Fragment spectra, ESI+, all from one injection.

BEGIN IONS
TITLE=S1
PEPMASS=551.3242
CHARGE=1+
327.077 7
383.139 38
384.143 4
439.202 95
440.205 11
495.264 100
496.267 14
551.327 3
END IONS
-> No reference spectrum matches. No formula scored well. Observed at 59.3 min.

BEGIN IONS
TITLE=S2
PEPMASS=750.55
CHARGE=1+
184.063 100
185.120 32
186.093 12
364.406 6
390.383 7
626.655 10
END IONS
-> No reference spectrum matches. No formula scored well. Observed at 61.3 min.

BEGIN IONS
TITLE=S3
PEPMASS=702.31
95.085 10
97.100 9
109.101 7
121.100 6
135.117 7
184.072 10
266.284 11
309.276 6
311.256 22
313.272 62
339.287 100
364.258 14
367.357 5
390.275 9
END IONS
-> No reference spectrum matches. No formula scored well. Small ions: 135.117 C10H15+, 121.100 C9H13+, 109.101 C8H13+, 97.100 C7H13+, 95.085 C7H11+. Observed at 60.0 min.

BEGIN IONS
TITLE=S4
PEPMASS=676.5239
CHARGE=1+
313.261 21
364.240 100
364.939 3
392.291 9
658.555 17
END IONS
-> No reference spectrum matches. No formula scored well. Observed at 58.1 min.

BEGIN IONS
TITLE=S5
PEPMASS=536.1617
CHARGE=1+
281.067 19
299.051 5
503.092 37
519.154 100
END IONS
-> Likely siloxane background ion. This scan alone may not settle the call. Estimated probability 0.93. Observed at 56.7 min.

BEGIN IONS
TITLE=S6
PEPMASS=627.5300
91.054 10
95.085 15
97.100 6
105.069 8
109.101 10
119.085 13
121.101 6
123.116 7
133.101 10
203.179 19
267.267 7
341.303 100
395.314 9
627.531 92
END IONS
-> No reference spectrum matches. No formula scored well. Small ions: 133.101 C10H13+, 123.116 C9H15+, 121.101 C9H13+, 119.085 C9H11+, 109.101 C8H13+, 105.069 C8H9+, 97.100 C7H13+, 95.085 C7H11+, 91.054 C7H7+. Observed at 57.4 min.

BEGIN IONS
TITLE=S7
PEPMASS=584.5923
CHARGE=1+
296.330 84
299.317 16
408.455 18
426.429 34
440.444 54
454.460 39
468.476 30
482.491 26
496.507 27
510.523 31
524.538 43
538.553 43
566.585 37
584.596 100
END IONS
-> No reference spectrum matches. No formula scored well. Observed at 58.6 min.

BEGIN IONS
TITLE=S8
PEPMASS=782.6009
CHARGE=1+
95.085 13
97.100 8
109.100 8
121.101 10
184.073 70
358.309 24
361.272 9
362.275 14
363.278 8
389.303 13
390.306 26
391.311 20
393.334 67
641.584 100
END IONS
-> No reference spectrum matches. No formula scored well. Small ions: 121.101 C9H13+, 109.100 C8H13+, 97.100 C7H13+, 95.085 C7H11+. Observed at 61.6 min.

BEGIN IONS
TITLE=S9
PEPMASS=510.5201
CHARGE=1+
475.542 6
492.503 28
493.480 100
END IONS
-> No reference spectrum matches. No formula scored well. Observed at 60.4 min.

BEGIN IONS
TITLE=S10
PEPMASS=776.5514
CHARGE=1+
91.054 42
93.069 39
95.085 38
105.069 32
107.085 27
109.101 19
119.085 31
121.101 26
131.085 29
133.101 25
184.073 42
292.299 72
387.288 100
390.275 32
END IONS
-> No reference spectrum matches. No formula scored well. Small ions: 133.101 C10H13+, 131.085 C10H11+, 121.101 C9H13+, 119.085 C9H11+, 109.101 C8H13+, 107.085 C8H11+, 105.069 C8H9+, 95.085 C7H11+, 93.069 C7H9+, 91.054 C7H7+. Observed at 56.3 min.

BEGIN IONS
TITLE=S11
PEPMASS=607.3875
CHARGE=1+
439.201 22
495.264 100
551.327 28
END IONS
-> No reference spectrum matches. No formula scored well. Observed at 55.7 min.

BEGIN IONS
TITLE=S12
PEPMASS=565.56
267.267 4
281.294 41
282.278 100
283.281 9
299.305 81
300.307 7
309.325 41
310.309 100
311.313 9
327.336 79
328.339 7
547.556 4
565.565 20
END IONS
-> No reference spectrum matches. No formula scored well. Observed at 61.1 min.

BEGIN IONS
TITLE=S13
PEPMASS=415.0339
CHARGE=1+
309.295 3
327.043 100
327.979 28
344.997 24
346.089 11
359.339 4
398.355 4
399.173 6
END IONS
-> Likely inorganic or metal-containing ion. This scan alone may not settle the call. Estimated probability 0.78. Observed at 56.7 min.

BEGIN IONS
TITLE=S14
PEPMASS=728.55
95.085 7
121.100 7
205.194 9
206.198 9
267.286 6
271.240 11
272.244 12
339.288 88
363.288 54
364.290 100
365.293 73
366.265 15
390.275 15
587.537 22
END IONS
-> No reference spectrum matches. No formula scored well. Small ions: 121.100 C9H13+, 95.085 C7H11+. Observed at 58.2 min.

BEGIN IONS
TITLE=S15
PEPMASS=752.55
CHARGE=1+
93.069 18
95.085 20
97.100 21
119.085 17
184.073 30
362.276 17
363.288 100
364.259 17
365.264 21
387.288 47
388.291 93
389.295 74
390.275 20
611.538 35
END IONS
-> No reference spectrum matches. No formula scored well. Small ions: 119.085 C9H11+, 97.100 C7H13+, 95.085 C7H11+, 93.069 C7H9+. Observed at 57.2 min.

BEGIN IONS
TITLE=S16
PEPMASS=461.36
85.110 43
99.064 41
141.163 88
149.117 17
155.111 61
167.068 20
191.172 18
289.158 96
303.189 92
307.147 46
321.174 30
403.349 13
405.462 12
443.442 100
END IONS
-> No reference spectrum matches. No formula scored well. Small ions: 149.117 C7H17O3+, 141.163 C10H21+. Observed at 58.4 min.

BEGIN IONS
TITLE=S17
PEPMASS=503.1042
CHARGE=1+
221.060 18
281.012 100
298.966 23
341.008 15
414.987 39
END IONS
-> Likely siloxane background ion. This scan alone may not settle the call. Estimated probability 0.93. Observed at 55.7 min.

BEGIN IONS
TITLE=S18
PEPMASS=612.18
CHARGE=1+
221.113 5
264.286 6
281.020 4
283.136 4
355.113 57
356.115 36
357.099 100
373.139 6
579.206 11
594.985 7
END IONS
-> Likely siloxane background ion. This scan alone may not settle the call. Estimated probability 0.93. Observed at 59.1 min.

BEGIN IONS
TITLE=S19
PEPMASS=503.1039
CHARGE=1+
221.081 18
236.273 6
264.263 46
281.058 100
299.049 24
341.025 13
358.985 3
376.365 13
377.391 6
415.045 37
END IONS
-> Likely siloxane background ion. This scan alone may not settle the call. Estimated probability 0.93. Observed at 56.7 min.

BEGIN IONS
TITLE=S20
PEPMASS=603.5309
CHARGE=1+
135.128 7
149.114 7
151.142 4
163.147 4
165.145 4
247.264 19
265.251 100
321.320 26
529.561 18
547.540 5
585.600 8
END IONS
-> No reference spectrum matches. No formula scored well. Observed at 57.1 min.

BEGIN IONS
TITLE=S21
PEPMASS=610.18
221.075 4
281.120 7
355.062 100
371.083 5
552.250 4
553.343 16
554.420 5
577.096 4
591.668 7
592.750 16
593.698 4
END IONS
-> Likely siloxane background ion. This scan alone may not settle the call. Estimated probability 0.93. Observed at 60.7 min.

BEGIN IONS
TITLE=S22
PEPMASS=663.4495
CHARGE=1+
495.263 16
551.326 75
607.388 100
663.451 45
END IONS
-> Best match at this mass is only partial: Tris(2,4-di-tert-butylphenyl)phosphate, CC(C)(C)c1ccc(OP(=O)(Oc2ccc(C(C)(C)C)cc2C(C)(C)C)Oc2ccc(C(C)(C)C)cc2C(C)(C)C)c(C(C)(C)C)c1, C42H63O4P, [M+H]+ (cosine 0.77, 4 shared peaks). No formula scored well. Observed at 61.3 min.

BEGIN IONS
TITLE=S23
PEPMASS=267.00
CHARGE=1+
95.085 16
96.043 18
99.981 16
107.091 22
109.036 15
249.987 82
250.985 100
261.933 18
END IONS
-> Likely inorganic or metal-containing ion. Estimated probability 0.65. Observed at 56.6 min.

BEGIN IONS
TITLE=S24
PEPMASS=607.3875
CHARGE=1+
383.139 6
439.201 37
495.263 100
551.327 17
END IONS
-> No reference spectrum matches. No formula scored well. Observed at 59.3 min.

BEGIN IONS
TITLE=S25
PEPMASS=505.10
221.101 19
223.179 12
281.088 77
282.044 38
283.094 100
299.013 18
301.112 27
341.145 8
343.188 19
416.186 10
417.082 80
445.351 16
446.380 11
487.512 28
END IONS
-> Likely siloxane background ion. This scan alone may not settle the call. Estimated probability 0.93. Observed at 56.4 min.

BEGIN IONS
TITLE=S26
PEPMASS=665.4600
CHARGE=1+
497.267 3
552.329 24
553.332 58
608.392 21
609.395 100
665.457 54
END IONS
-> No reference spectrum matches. No formula scored well. Observed at 61.3 min.

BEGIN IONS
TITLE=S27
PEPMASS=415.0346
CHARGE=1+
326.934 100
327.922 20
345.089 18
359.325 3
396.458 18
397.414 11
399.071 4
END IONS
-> Likely inorganic or metal-containing ion. Estimated probability 0.80. Observed at 55.7 min.

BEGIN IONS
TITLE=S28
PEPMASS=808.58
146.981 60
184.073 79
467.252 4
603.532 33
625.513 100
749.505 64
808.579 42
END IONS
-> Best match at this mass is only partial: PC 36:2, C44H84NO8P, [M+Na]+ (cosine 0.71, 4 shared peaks). No formula scored well. Observed at 56.4 min.

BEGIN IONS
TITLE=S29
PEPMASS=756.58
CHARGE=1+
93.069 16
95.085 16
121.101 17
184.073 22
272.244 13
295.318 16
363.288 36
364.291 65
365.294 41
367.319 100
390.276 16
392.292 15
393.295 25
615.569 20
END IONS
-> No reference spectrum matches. No formula scored well. Small ions: 121.101 C9H13+, 95.085 C7H11+, 93.069 C7H9+. Observed at 61.0 min.

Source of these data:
Species: Homo sapiens
MS platform: LTQ Orbitrap Velos
Preparation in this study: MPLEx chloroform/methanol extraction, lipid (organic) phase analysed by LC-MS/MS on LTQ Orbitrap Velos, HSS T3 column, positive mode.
This injection: material: primary human microvascular endothelial cells; method: lipidomics, positive mode, HSS T3 column, LTQ Orbitrap Velos; treatment: icMERS-CoV infection; time: 0 h; extract: MPLEx chloroform phase (lipids)
Study: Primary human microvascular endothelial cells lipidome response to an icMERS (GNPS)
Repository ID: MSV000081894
